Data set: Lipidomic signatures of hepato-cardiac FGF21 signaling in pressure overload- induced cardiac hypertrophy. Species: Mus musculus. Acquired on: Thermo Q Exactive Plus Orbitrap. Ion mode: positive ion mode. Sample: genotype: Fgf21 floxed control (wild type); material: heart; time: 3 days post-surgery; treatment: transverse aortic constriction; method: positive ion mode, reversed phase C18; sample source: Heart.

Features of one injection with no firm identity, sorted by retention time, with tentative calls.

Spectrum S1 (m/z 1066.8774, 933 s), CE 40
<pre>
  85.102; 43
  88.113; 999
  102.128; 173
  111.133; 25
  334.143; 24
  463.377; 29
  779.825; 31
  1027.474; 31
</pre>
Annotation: Small ions: 102.128 C6H16N+, 88.113 C5H14N+.

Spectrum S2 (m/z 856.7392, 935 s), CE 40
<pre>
  67.055; 739 [C5H7+]
  69.070; 278 [C5H9+]
  71.086; 120 [C5H11+]
  79.055; 223 [C6H7+]
  81.070; 600 [C6H9+]
  83.086; 283 [C6H11+]
  85.102; 125 [C6H13+]
  93.070; 287 [C7H9+]
  95.086; 502 [C7H11+]
  109.101; 123 [C8H13+]
  119.086; 155 [C9H11+]
  131.085; 114 [C10H11+]
  161.134; 130 [C12H17+]
  416.430; 155
  535.469; 147
  583.069; 127
  598.319; 140
  601.518; 999 [C39H69O4+]
</pre>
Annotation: Ion C54H98NO6+, likely [M+NH4]+ of C54H94O6; structure open. (p = 0.86)

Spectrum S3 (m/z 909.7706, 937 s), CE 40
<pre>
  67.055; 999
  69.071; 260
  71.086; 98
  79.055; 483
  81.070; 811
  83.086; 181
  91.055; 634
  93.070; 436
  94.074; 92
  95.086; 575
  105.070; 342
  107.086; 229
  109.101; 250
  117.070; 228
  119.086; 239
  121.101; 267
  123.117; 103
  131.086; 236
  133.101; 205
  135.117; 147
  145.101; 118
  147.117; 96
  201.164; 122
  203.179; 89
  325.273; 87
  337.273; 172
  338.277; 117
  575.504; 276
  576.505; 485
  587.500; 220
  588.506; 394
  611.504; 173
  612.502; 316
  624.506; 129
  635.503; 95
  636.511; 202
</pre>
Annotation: Composition C58H102NO6+; not identified further. Class: Glycerolipids. What was isolated is the M+1 isotope of that ion. (p = 0.98)

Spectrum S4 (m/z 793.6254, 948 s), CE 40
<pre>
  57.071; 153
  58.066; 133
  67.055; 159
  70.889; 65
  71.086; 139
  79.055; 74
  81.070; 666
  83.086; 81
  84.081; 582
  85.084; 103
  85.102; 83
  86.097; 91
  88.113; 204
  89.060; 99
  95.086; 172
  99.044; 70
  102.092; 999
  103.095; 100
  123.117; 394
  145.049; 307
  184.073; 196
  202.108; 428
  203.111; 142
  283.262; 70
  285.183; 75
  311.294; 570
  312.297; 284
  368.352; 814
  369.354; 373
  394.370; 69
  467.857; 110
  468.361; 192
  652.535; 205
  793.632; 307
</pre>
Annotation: Small ions: 123.117 C9H15+, 95.086 C7H11+, 89.060 C4H9O2+, 88.113 C5H14N+, 86.097 C5H12N+, 85.102 C6H13+, 84.081 C5H10N+, 83.086 C6H11+, 81.070 C6H9+, 79.055 C6H7+, 71.086 C5H11+, 67.055 C5H7+, 58.066 C3H8N+, 57.071 C4H9+. Commonly read as 84.081 (lysine or pipecolate immonium), though other structures fit.

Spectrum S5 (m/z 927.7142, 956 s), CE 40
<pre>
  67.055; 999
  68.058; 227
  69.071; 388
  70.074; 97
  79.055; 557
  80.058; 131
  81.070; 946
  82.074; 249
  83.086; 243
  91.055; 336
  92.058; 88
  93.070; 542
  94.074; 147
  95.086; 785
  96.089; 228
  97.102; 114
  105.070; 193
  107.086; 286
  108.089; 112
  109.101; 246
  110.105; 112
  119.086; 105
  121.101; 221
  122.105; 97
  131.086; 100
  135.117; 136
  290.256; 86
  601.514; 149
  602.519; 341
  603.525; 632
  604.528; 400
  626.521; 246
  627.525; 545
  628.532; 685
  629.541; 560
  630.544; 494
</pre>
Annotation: Small ions: 135.117 C10H15+, 131.086 C10H11+, 121.101 C9H13+, 119.086 C9H11+, 109.101 C8H13+, 107.086 C8H11+, 105.070 C8H9+, 97.102 C7H13+, 95.086 C7H11+, 93.070 C7H9+, 91.055 C7H7+, 83.086 C6H11+, 81.070 C6H9+, 79.055 C6H7+, 69.071 C5H9+, 67.055 C5H7+. Commonly read as 91.055 (benzyl or tropylium), though other structures fit. The spectrum may be mixed.

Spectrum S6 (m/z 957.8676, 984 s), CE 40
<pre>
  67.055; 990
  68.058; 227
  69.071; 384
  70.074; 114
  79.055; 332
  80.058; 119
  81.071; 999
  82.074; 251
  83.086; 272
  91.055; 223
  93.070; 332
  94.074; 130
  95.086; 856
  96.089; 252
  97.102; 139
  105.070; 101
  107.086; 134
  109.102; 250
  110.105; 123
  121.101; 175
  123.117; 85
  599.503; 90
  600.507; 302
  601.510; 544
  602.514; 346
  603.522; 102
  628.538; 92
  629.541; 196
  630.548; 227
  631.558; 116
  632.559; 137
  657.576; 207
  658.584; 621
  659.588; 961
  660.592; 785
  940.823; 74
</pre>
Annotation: Tentative composition C61H114NO6+. Class: Glycerolipids. What was isolated is the M+1 isotope of that ion. (p = 0.84)

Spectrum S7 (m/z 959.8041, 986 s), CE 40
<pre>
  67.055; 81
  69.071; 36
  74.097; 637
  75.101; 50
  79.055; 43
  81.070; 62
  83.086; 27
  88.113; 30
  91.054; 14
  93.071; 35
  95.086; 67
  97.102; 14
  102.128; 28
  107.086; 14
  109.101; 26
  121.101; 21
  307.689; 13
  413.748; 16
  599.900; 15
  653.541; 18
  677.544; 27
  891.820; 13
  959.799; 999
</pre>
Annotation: Small ions: 95.086 C7H11+, 93.071 C7H9+, 81.070 C6H9+, 79.055 C6H7+, 74.097 C4H12N+, 69.071 C5H9+, 67.055 C5H7+. The spectrum may be mixed.

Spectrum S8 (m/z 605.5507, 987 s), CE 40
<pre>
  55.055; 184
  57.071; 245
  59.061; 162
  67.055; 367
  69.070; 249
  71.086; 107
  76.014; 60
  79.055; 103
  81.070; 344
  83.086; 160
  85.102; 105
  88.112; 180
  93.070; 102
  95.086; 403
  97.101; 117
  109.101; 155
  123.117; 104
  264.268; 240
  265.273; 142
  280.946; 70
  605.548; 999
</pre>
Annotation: Small ions: 123.117 C9H15+, 109.101 C8H13+, 97.101 C7H13+, 95.086 C7H11+, 93.070 C7H9+, 88.112 C5H14N+, 85.102 C6H13+, 83.086 C6H11+, 81.070 C6H9+, 79.055 C6H7+, 71.086 C5H11+, 69.070 C5H9+, 67.055 C5H7+, 59.061 C2H7N2+, 57.071 C4H9+, 55.055 C4H7+.

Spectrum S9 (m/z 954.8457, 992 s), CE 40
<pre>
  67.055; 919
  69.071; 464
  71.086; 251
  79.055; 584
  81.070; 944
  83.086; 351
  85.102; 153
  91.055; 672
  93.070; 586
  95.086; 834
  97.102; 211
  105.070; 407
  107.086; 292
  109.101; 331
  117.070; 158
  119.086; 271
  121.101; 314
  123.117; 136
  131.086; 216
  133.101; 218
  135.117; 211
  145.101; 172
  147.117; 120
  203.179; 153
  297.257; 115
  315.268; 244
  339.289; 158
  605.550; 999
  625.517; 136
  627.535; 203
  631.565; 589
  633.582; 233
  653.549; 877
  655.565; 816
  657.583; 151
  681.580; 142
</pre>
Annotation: Tentative composition C61H110NO6+.

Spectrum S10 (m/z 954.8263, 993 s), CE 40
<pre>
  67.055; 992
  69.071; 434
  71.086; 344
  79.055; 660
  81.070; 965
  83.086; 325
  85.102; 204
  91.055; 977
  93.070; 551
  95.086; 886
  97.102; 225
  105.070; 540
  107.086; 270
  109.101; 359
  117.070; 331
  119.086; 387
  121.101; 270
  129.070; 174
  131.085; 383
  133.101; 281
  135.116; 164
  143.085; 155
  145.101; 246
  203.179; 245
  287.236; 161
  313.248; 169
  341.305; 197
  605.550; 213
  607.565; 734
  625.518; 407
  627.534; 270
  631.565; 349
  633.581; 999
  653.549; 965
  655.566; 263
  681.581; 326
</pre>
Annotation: Small ions: 145.101 C11H13+, 143.085 C11H11+, 133.101 C10H13+, 131.085 C10H11+, 129.070 C10H9+, 121.101 C9H13+, 119.086 C9H11+, 117.070 C9H9+, 109.101 C8H13+, 107.086 C8H11+, 105.070 C8H9+, 97.102 C7H13+, 95.086 C7H11+, 93.070 C7H9+, 91.055 C7H7+, 85.102 C6H13+, 83.086 C6H11+, 81.070 C6H9+, 79.055 C6H7+, 71.086 C5H11+, 69.071 C5H9+, 67.055 C5H7+. Commonly read as 91.055 (benzyl or tropylium), though other structures fit. The spectrum may be mixed.

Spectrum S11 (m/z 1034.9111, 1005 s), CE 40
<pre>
  79.055; 602 [C6H7+]
  81.070; 999 [C6H9+]
  83.086; 315 [C6H11+]
  88.113; 307 [C5H14N+]
  91.055; 812 [C7H7+]
  93.070; 471 [C7H9+]
  95.086; 799 [C7H11+]
  97.102; 167 [C7H13+]
  105.070; 385 [C8H9+]
  107.086; 224 [C8H11+]
  109.101; 365 [C8H13+]
  117.070; 213 [C9H9+]
  119.086; 285 [C9H11+]
  121.101; 198 [C9H13+]
  129.070; 98 [C10H9+]
  131.086; 298 [C10H11+]
  133.101; 148 [C10H13+]
  135.117; 168 [C10H15+]
  145.102; 200 [C11H13+]
  157.101; 102
  201.164; 104 [C15H21+]
  315.267; 198 [C20H36NaO+]
  648.506; 101
  649.516; 98 [C41H70NaO4+]
  651.536; 673 [C41H72NaO4+]
  659.597; 107
  679.570; 237 [C43H76NaO4+]
  685.612; 770
  687.627; 371
  688.631; 396
  689.635; 402
  707.592; 270
  735.626; 235 [C47H84NaO4+]
  737.639; 547 [C47H86NaO4+]
  949.812; 185 [C59H108NNaO6+•]
  1017.867; 151
</pre>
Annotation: Tentative composition C65H121NNaO6+. This ion alone may not settle the call. (p = 0.90)

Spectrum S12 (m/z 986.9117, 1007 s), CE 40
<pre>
  69.083; 281
  74.097; 116
  88.113; 608
  94.062; 100
  102.128; 999
  116.107; 201
  116.910; 93
  129.967; 104
  154.004; 106
  184.074; 149 [C9H12O4+•]
  562.589; 123
  971.750; 120
</pre>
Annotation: Tentative composition C63H120NO6+. (p = 0.65)

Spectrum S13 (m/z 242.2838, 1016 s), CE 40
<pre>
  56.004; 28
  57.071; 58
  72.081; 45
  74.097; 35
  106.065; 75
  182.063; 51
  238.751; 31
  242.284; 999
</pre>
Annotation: Composition C16H36N+; not identified further.

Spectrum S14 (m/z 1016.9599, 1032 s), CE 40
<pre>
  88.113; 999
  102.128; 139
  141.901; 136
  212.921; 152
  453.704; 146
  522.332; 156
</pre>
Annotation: Small ions: 102.128 C6H16N+, 88.113 C5H14N+.

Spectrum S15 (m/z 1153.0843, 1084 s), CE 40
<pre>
  81.070; 428 [C6H9+]
  83.086; 121 [C6H11+]
  85.066; 23
  91.055; 68 [C7H7+]
  93.070; 132 [C7H9+]
  95.086; 324 [C7H11+]
  97.102; 97 [C7H13+]
  105.070; 39
  107.086; 95 [C8H11+]
  109.101; 103 [C8H13+]
  111.117; 30
  121.101; 82 [C9H13+]
  123.117; 60 [C9H15+]
  135.117; 55 [C10H15+]
  137.132; 33
  175.148; 27
  195.045; 23
  260.271; 24
  265.252; 30
  271.962; 22
  300.376; 26
  339.289; 34
  591.587; 27
  601.518; 999
  629.549; 103
  825.765; 45
  853.797; 932
  855.812; 984 [C56H105NO4+•]
  948.004; 25
  1136.041; 41
</pre>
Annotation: Tentative composition C75H142NO6+. (p = 0.66)
